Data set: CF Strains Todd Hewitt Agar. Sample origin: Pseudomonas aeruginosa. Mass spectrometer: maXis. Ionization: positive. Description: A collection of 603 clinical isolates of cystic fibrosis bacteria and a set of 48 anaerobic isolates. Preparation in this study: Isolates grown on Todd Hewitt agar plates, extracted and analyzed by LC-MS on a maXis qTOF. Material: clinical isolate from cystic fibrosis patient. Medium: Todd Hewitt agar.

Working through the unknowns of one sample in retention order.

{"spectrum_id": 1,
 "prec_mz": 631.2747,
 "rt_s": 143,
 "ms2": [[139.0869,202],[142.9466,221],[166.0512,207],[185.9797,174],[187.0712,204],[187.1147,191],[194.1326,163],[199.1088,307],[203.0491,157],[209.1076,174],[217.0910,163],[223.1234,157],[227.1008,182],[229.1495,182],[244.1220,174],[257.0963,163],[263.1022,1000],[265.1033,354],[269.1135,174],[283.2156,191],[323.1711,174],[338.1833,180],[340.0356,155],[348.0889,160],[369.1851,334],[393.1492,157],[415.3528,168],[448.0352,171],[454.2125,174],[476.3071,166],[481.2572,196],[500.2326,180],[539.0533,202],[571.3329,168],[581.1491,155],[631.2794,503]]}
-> Likely formula C26H42N6O10S ([M+H]+, ion C26H43N6O10S+). A better scan would help confirm this. Estimated probability 0.83.
Ranked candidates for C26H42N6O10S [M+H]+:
  CS(=O)CCC(NC(=O)C1CCCN1C(=O)C(CCC(=O)O)NC(=O)C(CCCCN)NC(=O)C1CCC(=O)N1)C(=O)O (in silico) (0.19)
  not listed (0.81)
Fragment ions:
  139.0869: C7H11N2O+
  187.1147: C10H19OS+
  194.1326: C7H20N3OS+
  227.1008: C10H15N2O4+
  244.1220: C9H18N5OS+
  283.2156: C19H27N2+
  631.2794: C26H43N6O10S+ precursor

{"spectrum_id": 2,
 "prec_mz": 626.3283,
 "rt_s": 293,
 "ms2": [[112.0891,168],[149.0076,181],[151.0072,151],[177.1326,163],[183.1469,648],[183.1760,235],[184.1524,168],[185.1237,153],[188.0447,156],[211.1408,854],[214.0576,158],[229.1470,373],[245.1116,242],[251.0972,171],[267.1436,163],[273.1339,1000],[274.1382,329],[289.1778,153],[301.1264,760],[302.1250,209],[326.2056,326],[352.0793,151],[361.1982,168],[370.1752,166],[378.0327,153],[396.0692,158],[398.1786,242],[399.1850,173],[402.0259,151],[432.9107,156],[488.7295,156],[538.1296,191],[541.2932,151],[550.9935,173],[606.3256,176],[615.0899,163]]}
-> Likely formula C31H43N7O7 ([M+H]+, ion C31H44N7O7+). A better scan would help confirm this. Estimated probability 0.78.
Fragment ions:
  188.0447: C9H6N3O2+
  211.1408: C6H19N4O4+
  251.0972: C7H15N4O6+
  302.1250: C14H16N5O3+
  370.1752: C20H24N3O4+
  399.1850: C17H27N4O7+

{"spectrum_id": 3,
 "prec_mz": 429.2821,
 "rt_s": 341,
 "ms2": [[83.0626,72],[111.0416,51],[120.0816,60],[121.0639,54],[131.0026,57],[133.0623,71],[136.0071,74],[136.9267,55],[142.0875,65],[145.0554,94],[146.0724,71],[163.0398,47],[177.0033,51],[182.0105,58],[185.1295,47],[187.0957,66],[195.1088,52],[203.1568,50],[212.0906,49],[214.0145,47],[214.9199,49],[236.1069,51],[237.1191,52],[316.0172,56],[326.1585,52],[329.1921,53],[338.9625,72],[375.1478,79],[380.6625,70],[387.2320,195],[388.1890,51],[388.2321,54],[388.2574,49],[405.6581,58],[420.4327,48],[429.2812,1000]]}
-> Losses from the precursor: C3H6 to 387.2320. Fragments with one fitting formula: 120.0816 C8H10N+. Often a marker: 120.0816 (phenylalanine immonium); isomers are possible.

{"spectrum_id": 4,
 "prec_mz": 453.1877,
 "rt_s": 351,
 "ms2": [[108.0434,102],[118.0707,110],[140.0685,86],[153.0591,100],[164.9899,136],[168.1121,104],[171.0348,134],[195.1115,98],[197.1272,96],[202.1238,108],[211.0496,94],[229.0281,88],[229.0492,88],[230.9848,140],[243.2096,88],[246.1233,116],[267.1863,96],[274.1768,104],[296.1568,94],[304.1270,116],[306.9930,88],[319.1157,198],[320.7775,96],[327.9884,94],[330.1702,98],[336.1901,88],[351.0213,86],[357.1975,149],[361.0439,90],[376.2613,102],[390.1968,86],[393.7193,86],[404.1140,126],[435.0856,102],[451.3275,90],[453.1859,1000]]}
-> Tentative composition C24H30NaO7+. This ion alone may not settle the call.

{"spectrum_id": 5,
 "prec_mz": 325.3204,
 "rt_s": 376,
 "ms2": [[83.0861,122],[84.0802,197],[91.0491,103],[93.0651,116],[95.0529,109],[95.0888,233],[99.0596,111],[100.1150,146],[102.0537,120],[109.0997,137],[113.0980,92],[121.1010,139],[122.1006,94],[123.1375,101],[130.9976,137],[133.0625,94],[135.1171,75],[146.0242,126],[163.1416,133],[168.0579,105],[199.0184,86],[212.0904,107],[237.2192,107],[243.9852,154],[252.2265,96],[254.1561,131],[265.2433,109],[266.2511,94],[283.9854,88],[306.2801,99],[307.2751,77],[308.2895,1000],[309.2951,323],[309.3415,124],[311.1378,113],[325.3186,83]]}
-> Likely formula C20H40N2O ([M+H]+, ion C20H41N2O+). Some main peaks are unassigned, so the spectrum may be mixed.

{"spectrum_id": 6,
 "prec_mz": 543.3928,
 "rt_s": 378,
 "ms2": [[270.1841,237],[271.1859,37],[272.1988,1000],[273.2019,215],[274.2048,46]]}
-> Tentative composition C36H51N2O2+. Estimated probability 0.76.
Fragment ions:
  270.1841: C18H24NO+
  272.1988: C18H26NO+

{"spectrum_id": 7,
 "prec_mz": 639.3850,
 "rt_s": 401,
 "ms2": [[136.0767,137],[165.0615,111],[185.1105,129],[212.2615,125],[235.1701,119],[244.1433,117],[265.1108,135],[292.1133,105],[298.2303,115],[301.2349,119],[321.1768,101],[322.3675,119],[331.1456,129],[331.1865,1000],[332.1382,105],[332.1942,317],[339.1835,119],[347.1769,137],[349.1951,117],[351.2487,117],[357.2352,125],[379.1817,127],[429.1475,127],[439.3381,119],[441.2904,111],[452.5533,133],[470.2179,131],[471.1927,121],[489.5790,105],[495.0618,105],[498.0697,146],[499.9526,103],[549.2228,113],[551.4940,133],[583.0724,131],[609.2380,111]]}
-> Tentative composition C36H56NaO8+. Estimated probability 0.58.
Fragment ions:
  235.1701: C15H23O2+
  301.2349: C17H33O4+
  351.2487: C19H36NaO4+
  429.1475: C21H26NaO8+

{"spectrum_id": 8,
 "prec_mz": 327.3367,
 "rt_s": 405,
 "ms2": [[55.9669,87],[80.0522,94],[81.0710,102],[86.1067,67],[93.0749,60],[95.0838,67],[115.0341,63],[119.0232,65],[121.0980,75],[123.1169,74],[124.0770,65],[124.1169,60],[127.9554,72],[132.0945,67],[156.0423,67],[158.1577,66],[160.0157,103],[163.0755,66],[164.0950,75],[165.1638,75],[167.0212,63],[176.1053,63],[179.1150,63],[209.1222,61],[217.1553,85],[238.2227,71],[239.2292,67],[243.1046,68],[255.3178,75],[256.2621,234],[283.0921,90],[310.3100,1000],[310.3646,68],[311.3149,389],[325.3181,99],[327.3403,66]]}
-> Likely formula C20H42N2O ([M+H]+, ion C20H43N2O+). Estimated probability 0.83.
Ranked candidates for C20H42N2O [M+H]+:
  N-(2-aminoethyl)octadecanamide, CCCCCCCCCCCCCCCCCC(=O)NCCN (0.14)
  palmitoylputrescine, CCCCCCCCCCCCCCCC(=O)NCCCCN (0.10)
  4-amino-N-hexadecylbutanamide, CCCCCCCCCCCCCCCCNC(=O)CCCN (0.03)
  not listed (0.73)
Fragment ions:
  81.0710: C6H9+
  123.1169: C9H15+
  165.1638: C12H21+ (C8H22N2O lost)
  256.2621: C16H34NO+ (C4H9N lost)
  310.3100: C20H40NO+ (NH3 lost)

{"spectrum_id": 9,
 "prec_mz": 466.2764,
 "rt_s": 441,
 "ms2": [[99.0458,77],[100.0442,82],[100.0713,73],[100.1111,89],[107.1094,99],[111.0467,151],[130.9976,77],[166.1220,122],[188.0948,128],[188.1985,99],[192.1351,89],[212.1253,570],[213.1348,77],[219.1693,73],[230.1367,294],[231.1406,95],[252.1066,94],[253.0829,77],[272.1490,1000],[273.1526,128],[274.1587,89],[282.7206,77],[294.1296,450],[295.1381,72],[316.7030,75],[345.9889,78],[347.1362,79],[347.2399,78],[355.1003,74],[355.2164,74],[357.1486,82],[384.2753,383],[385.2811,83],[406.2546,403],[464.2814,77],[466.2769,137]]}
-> Losses from the precursor: C2H4O2 to 406.2546. Fragments with one fitting formula: 100.1111 C6H14N+.

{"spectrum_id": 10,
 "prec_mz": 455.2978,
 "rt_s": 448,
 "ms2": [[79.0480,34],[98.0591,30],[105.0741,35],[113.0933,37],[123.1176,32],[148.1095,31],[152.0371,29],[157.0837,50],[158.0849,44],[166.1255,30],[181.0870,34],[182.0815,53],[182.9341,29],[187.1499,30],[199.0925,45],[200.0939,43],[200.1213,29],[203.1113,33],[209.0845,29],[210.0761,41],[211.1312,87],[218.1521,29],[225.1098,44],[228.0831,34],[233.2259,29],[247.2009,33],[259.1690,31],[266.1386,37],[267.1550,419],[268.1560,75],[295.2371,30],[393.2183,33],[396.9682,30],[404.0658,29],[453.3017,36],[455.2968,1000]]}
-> Tentative composition C23H44NaO7+. A better scan would help confirm this. Estimated probability 0.78.
Fragment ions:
  123.1176: C9H15+
  157.0837: C6H14NaO3+
  199.0925: C8H16NaO4+
  233.2259: C17H29+
  247.2009: C15H28NaO+
  267.1550: C13H24NaO4+ (C10H20O3 lost)
  455.2968: C23H44NaO7+ precursor

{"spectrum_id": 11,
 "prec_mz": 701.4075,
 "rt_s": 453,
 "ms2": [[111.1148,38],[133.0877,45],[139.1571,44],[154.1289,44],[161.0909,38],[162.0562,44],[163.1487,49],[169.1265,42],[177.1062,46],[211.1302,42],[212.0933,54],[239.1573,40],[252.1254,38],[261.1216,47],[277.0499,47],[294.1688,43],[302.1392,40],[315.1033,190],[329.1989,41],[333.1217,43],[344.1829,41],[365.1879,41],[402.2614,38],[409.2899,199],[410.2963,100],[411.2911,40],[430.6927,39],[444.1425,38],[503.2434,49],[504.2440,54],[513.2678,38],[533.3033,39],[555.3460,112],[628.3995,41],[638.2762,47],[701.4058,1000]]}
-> Tentatively CCCCCCCCCC(CC(=O)O)OC(=O)CC(CCCCCCC)OC1OC(C)C(O)C(O)C1OC1OC(C)C(O)C(O)C1O or a related isomer (C34H62O13, [M+Na]+). Likely class: Fatty Acyls. A better scan would help confirm this. Estimated probability 0.52.
Ranked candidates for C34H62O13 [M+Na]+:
  CCCCCCCCCC(CC(=O)O)OC(=O)CC(CCCCCCC)OC1OC(C)C(O)C(O)C1OC1OC(C)C(O)C(O)C1O (0.34)
  not listed (0.66)
Fragment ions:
  163.1487: C12H19+
  211.1302: C10H20NaO3+
  315.1033: C12H20NaO8+
  409.2899: C22H42NaO5+
  411.2911: C20H43O8+
  513.2678: C24H42NaO10+ (C10H20O3 lost)
  555.3460: C28H52NaO9+ (C6H10O4 lost)
  701.4058: C34H62NaO13+ precursor

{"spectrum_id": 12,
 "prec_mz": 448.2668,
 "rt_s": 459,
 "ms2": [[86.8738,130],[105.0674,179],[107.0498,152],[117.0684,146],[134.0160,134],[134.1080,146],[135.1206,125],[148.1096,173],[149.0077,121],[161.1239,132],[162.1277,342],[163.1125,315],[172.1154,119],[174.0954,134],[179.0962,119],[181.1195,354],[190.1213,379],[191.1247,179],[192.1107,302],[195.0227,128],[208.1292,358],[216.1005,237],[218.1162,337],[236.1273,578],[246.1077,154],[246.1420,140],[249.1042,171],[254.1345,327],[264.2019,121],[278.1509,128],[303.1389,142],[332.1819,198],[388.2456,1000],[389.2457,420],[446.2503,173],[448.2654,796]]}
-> Tentative composition C23H39NNaO6+. Estimated probability 0.58.
Fragment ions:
  107.0498: C7H7O+
  148.1096: C8H15NNa+
  149.0077: C4H5O6+
  162.1277: C11H16N+
  163.1125: C11H15O+
  181.1195: C9H18NaO2+
  190.1213: C12H16NO+
  208.1292: C10H19NNaO2+
  236.1273: C13H18NO3+
  246.1077: C12H17NNaO3+
  254.1345: C11H21NNaO4+ (C12H18O2 lost)
  332.1819: C17H27NNaO4+ (C6H12O2 lost)
  388.2456: C21H35NNaO4+ (C2H4O2 lost)
  448.2654: C23H39NNaO6+ precursor

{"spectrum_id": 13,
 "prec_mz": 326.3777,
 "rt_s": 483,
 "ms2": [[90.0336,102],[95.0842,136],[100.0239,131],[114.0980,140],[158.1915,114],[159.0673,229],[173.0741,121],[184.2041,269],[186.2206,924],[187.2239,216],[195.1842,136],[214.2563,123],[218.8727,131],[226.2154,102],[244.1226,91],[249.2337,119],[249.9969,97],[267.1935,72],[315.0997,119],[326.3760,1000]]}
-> [M]+ of C22H48N: Didecyl-dimethylammonium, CCCCCCCCCC[N+](C)(C)CCCCCCCCCC, or an isomer much like it.

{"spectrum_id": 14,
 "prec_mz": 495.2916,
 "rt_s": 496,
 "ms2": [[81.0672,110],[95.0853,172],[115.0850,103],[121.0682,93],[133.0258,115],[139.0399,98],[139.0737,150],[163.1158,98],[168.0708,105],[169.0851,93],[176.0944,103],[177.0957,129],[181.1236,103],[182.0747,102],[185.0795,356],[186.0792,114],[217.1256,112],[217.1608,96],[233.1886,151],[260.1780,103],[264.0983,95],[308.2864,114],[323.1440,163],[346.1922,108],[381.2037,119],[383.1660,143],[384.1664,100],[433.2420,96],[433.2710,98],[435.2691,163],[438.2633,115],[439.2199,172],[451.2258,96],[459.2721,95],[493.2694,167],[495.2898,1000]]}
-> Losses from the precursor: C2H4O2 to 435.2691. Fragments with one fitting formula: 115.0850 C5H11N2O+, 95.0853 C7H11+.

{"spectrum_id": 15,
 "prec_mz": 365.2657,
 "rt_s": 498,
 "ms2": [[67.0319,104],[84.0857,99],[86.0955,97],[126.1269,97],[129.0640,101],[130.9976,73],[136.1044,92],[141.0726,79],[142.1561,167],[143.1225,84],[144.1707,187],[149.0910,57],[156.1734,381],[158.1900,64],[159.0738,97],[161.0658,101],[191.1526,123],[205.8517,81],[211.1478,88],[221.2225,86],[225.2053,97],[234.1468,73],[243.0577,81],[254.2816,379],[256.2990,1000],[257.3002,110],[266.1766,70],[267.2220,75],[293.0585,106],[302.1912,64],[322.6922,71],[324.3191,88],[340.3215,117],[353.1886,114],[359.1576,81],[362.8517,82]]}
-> Tentative composition C22H37O4+. May be an in-source fragment. Some main peaks are unassigned, so the spectrum may be mixed.

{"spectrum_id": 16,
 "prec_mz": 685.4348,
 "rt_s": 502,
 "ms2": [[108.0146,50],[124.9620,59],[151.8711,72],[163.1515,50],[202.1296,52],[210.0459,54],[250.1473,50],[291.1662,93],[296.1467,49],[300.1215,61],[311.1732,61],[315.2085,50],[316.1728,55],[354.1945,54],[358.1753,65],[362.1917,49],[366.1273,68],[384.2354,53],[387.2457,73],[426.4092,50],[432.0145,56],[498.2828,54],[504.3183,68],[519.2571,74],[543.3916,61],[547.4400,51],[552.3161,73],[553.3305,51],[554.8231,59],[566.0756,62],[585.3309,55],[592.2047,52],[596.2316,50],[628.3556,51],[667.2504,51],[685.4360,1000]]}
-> The ion is C42H63NaO4P+. This ion alone may not settle the call.
